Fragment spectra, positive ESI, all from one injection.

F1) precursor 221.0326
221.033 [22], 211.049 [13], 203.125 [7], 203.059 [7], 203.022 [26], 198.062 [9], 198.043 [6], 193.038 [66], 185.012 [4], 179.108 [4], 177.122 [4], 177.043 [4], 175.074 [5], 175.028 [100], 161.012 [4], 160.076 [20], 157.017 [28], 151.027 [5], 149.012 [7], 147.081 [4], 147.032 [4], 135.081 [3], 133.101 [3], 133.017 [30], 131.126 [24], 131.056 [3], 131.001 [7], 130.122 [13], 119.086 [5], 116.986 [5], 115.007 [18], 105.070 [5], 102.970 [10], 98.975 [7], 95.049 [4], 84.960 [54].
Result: Probably not a sample metabolite as such: calcium adduct ion, CaC6H13O6+. (p = 0.86). tR 0.6 min.

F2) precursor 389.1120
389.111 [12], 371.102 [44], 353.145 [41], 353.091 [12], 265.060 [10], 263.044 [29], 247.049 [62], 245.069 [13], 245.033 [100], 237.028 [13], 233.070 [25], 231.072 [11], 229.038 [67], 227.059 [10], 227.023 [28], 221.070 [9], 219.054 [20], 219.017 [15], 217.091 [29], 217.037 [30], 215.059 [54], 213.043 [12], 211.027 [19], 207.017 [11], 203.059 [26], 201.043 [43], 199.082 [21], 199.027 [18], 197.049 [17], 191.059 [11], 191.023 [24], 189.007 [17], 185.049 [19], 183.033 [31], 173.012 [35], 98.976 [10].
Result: Mass differences fit H2O to 371.102, 2 H2O to 353.091, C6H10O5 to 227.059. Ranked ion formulas (unconfirmed): C14H21N4O7S+ (score 0.23, explains 95%). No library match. tR 0.6 min.

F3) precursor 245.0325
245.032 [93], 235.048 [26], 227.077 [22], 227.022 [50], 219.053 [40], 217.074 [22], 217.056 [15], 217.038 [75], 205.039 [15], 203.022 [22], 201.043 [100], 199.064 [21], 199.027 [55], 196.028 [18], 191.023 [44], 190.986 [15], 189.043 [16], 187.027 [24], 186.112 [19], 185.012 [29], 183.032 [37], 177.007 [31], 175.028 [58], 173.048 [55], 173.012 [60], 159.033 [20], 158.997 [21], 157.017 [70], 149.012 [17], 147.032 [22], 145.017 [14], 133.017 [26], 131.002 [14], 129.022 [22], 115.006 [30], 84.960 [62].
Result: Mass differences fit H2O to 227.022, CO to 217.038, CO2 to 201.043, CH2O2 to 199.027. Ranked ion formulas (unconfirmed): C6H13O8S+ (score 0.30, explains 46%). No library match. tR 0.6 min.

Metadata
Study organism: Homo sapiens
MS platform: Q Exactive
Setting: house
Material: surface swab
Extract: ethanol
Study: Homechem LCMS data
Repository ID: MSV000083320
